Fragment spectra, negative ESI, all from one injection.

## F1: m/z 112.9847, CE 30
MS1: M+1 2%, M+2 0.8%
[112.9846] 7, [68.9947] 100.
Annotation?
[M-H]- of C2HF3O2, probably Trifluoroacetic acid, O=C(O)C(F)(F)F. Likely class: Carboxylic acids and derivatives. This scan alone may not settle the call. Confidence 0.77. tR 5.7 min.
Chance of each structure for C2HF3O2 [M-H]-: Trifluoroacetic acid, O=C(O)C(F)(F)F: 77%; something else: 23%
Peak formulas, by exact mass: m/z 68.9947 CF3- (loss of CO2); m/z 112.9846 C2F3O2- (precursor)

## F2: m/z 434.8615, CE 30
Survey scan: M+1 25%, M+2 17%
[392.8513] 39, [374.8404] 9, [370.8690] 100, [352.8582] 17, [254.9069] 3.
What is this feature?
Likely inorganic or metal-containing ion. Confidence 0.80. tR 5.9 min.

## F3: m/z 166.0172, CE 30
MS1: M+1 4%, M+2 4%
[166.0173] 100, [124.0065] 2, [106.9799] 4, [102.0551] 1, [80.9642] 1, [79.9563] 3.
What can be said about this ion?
[M-H]- of C4H9NO4S, probably N-Acetyltaurine, CC(=O)NCCS(=O)(=O)O. Confidence 0.75. tR 5.7 min.
Chance of each structure for C4H9NO4S [M-H]-: N-Acetyltaurine, CC(=O)NCCS(=O)(=O)O: 75%; something else: 25%
Peak formulas, by exact mass: m/z 80.9642 HO3S- (loss of C4H7NO); m/z 102.0551 C4H8NO2- (loss of O2S); m/z 106.9799 C2H3O3S- (loss of C2H5NO); m/z 124.0065 C2H6NO3S- taurine; m/z 166.0173 C4H8NO4S- (precursor)

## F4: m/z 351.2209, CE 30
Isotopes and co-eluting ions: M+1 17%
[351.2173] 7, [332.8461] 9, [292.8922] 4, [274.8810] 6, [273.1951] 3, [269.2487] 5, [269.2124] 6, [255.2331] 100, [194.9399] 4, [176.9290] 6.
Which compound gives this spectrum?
Candidate ion formulas, none certain: C17H35O5S-, score 0.12. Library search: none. tR 5.8 min.

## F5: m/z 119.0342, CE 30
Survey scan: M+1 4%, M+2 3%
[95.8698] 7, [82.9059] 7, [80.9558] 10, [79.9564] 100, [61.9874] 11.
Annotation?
Tentative composition C4H7O4-. This scan alone may not settle the call. Much of the strong signal is not assigned to this ion. tR 5.8 min.

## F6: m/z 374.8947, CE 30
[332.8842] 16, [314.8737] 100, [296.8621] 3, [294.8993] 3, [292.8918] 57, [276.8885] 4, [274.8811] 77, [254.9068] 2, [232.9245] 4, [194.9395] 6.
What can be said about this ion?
Likely inorganic or metal-containing ion. Confidence 0.80. tR 5.7 min.

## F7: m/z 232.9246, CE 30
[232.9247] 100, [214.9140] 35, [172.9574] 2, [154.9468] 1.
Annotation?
Likely inorganic or metal-containing ion. Confidence 0.80. tR 5.8 min.

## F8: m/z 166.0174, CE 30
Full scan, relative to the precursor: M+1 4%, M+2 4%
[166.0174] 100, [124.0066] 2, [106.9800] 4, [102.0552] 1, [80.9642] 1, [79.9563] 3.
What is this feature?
[M-H]- of C4H9NO4S, probably N-Acetyltaurine, CC(=O)NCCS(=O)(=O)O. Likely class: Organic sulfonic acids and derivatives. Confidence 0.75. tR 5.8 min.
Chance of each structure for C4H9NO4S [M-H]-: N-Acetyltaurine, CC(=O)NCCS(=O)(=O)O: 75%; something else: 25%
Peak formulas, by exact mass: m/z 80.9642 HO3S- (loss of C4H7NO); m/z 102.0552 C4H8NO2- (loss of O2S); m/z 106.9800 C2H3O3S- (loss of C2H5NO); m/z 124.0066 C2H6NO3S- taurine; m/z 166.0174 C4H8NO4S- (precursor)

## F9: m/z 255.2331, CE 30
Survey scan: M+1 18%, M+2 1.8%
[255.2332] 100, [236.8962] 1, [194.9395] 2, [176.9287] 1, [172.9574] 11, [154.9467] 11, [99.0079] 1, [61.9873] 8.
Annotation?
Ion formula C16H31O2-; adduct and structure open. This scan alone may not settle the call. tR 5.8 min.

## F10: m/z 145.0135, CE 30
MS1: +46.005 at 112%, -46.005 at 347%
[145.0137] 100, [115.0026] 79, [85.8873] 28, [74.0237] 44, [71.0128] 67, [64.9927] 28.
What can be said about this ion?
Tentative composition C5H5O5-. Confidence 0.84. tR 5.8 min.
Peak formulas, by exact mass: m/z 71.0128 C3H3O2- (loss of C2H2O3); m/z 115.0026 C4H3O4- (loss of CH2O); m/z 145.0137 C5H5O5- (precursor)

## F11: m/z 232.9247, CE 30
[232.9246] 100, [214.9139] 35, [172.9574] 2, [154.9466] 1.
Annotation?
Likely inorganic or metal-containing ion. Confidence 0.80. tR 5.7 min.

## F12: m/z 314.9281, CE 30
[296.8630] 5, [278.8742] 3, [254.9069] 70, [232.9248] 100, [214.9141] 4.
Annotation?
Likely inorganic or metal-containing ion. Confidence 0.80. tR 5.8 min.

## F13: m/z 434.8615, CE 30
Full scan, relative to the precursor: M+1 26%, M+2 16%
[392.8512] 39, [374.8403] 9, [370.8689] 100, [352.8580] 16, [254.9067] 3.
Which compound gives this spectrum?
Likely inorganic or metal-containing ion. Confidence 0.80. tR 5.8 min.

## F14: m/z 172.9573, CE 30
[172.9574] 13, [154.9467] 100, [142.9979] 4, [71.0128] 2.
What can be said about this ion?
Likely inorganic or metal-containing ion. Confidence 0.80. tR 5.7 min.

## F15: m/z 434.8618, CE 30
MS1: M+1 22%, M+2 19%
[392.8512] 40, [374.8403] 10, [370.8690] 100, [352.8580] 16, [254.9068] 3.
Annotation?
Likely inorganic or metal-containing ion. Confidence 0.80. tR 5.7 min.

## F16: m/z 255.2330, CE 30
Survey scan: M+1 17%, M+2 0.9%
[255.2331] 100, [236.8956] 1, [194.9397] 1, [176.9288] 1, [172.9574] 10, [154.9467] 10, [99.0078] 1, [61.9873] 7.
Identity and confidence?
Ion formula C16H31O2-; adduct and structure open. This scan alone may not settle the call. tR 5.8 min.

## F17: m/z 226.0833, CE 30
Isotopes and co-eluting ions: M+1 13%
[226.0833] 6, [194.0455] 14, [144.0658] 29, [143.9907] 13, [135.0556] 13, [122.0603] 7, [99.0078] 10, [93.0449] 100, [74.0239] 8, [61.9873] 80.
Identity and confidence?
Candidate ion formulas, none certain: C9H12N3O4-, score 0.75. Under C9H12N3O4-: main product ions: 144.0658 C6H10NO3-, 135.0556 C7H7N2O-, 122.0603 C7H8NO-, 99.0078 C4H3O3-, 93.0449 C5H5N2-, 74.0239 C2H4NO2-. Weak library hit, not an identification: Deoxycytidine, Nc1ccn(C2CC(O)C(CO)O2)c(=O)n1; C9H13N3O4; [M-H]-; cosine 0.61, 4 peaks. tR 5.7 min.

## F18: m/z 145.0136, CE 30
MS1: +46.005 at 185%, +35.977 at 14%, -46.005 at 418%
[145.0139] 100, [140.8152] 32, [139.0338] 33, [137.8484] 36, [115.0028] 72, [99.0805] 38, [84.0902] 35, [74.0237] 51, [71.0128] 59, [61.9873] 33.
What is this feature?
Tentative composition C5H5O5-. tR 5.8 min.

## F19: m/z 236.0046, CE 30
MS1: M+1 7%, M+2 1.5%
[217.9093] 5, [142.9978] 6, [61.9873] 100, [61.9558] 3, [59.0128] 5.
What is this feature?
Candidate ion formulas, none certain: C6H6NO9-, score 0.67; C7H10NO4S2-, score 0.33. Under C6H6NO9-: main product ions: 142.9978 C5H3O5-, 59.0128 C2H3O2-. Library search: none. tR 5.7 min.

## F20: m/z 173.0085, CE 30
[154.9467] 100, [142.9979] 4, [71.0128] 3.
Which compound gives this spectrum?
Tentative composition C6H5O6-. The call may need more than this one scan. Much of the strong signal is not assigned to this ion. The spectrum may be mixed. tR 5.7 min.

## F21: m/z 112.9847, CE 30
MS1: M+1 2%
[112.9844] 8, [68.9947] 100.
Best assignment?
[M-H]- of C2HF3O2, probably Trifluoroacetic acid, O=C(O)C(F)(F)F. Likely class: Carboxylic acids and derivatives. This scan alone may not settle the call. Confidence 0.77. tR 5.8 min.
Chance of each structure for C2HF3O2 [M-H]-: Trifluoroacetic acid, O=C(O)C(F)(F)F: 77%; something else: 23%
Peak formulas, by exact mass: m/z 68.9947 CF3- (loss of CO2); m/z 112.9844 C2F3O2- (precursor)

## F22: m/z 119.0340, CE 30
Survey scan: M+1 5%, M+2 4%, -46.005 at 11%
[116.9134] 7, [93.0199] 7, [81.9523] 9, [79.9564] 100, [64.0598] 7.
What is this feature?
Tentative composition C4H7O4-. This scan alone may not settle the call. Much of the strong signal is not assigned to this ion. tR 5.7 min.

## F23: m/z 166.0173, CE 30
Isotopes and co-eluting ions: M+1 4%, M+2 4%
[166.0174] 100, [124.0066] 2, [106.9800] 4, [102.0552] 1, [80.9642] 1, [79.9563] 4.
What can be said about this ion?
[M-H]- of C4H9NO4S, probably N-Acetyltaurine, CC(=O)NCCS(=O)(=O)O. Confidence 0.75. tR 5.8 min.
Chance of each structure for C4H9NO4S [M-H]-: N-Acetyltaurine, CC(=O)NCCS(=O)(=O)O: 75%; something else: 25%
Peak formulas, by exact mass: m/z 80.9642 HO3S- (loss of C4H7NO); m/z 102.0552 C4H8NO2- (loss of O2S); m/z 106.9800 C2H3O3S- (loss of C2H5NO); m/z 124.0066 C2H6NO3S- taurine; m/z 166.0174 C4H8NO4S- (precursor)

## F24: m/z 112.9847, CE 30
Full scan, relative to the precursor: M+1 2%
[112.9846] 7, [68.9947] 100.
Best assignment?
[M-H]- of C2HF3O2, probably Trifluoroacetic acid, O=C(O)C(F)(F)F. This scan alone may not settle the call. Confidence 0.77. tR 5.8 min.
Chance of each structure for C2HF3O2 [M-H]-: Trifluoroacetic acid, O=C(O)C(F)(F)F: 77%; something else: 23%
Peak formulas, by exact mass: m/z 68.9947 CF3- (loss of CO2); m/z 112.9846 C2F3O2- (precursor)

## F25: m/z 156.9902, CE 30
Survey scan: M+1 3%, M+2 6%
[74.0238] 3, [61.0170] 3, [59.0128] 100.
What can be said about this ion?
Neutral losses: H3PO4 to 59.0128. No formula scored well. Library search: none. tR 5.7 min.

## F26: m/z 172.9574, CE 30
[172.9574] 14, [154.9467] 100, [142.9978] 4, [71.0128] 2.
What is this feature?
Likely inorganic or metal-containing ion. Confidence 0.80. tR 5.8 min.

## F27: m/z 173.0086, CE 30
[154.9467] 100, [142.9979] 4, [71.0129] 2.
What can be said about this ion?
Tentative composition C6H5O6-. The call may need more than this one scan. Much of the strong signal is not assigned to this ion. The spectrum may be mixed. tR 5.8 min.

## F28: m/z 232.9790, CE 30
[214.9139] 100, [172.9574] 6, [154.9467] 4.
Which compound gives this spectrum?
Likely inorganic or metal-containing ion. Confidence 0.80. The spectrum may be mixed. tR 5.7 min.

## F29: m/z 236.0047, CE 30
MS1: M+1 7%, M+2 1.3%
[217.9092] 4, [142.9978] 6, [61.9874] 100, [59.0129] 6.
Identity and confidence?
Candidate ion formulas, none certain: C6H6NO9-, score 0.64; C7H10NO4S2-, score 0.36. Under C6H6NO9-: fragment formulas: 142.9978 C5H3O5-, 59.0129 C2H3O2-. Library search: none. tR 5.8 min.

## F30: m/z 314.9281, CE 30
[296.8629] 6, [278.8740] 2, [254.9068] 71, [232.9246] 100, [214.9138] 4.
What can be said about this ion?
Likely inorganic or metal-containing ion. Confidence 0.80. tR 5.7 min.

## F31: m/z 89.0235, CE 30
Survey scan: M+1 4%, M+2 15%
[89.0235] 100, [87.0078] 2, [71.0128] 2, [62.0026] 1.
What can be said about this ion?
Ion C3H5O3-, likely [M-H]- of C3H6O3; structure open. tR 5.8 min.

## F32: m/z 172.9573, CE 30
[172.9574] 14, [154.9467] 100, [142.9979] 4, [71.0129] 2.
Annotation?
Likely inorganic or metal-containing ion. Confidence 0.80. tR 5.8 min.

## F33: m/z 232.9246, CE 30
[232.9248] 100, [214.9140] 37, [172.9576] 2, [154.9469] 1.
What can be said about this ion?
Likely inorganic or metal-containing ion. Confidence 0.80. tR 5.8 min.

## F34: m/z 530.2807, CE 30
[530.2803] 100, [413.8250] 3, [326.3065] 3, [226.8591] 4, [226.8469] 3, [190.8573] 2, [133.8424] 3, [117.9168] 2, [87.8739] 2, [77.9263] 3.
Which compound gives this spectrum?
Tentative composition C35H36N3O2-. tR 5.8 min.

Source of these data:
Sample origin: Mus musculus
Instrument: Thermo Q Exactive HF-X Orbitrap
Treatment: fasting 18 h
Material: Liver
Genotype: hepatic Pptc7 knockout
Extract: acetonitrile/methanol/water 4/4/2
Method: HILIC negative mode
Run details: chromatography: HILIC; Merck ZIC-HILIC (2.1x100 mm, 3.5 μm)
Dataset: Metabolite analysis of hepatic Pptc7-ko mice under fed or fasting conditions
